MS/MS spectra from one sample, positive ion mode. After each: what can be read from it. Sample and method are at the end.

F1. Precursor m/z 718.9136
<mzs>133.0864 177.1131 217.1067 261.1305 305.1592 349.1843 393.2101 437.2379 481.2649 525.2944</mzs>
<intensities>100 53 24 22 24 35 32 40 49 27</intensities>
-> No confident formula. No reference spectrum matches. RT = 302 s

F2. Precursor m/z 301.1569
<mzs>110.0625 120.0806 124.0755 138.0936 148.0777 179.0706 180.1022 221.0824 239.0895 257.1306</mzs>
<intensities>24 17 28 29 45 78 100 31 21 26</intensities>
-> Small ions: 124.0755 C7H10NO+, 120.0806 C8H10N+. No confident formula. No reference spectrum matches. RT = 298 s

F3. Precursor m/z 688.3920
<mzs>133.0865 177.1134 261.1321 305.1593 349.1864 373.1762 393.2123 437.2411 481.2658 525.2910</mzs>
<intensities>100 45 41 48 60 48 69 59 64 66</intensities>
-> No confident formula. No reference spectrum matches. RT = 300 s

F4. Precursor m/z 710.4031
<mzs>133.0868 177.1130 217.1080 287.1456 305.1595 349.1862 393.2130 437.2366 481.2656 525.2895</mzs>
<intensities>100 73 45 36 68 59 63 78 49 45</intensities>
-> No confident formula. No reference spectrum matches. RT = 302 s

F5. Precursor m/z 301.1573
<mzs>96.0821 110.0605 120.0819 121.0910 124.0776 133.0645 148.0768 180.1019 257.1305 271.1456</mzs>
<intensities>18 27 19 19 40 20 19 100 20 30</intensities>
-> Mass differences fit CH2O to 271.1456. No confident formula. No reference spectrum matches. RT = 300 s

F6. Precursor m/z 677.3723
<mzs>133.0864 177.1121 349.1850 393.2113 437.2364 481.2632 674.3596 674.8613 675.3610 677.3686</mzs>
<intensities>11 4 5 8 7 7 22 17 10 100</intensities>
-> No confident formula. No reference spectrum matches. RT = 297 s

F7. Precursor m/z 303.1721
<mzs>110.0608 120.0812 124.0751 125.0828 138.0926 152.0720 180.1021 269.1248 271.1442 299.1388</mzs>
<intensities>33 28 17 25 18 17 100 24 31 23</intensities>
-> Small ions: 124.0751 C7H10NO+, 120.0812 C8H10N+. No confident formula. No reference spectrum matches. RT = 302 s

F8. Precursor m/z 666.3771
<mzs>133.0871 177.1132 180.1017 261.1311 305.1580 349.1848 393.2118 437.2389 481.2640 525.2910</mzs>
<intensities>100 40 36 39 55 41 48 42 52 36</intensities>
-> No confident formula. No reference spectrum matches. RT = 298 s

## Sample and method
Listed for the study as a whole: Homo sapiens, Rattus norvegicus
Acquired on: maXis
Preparation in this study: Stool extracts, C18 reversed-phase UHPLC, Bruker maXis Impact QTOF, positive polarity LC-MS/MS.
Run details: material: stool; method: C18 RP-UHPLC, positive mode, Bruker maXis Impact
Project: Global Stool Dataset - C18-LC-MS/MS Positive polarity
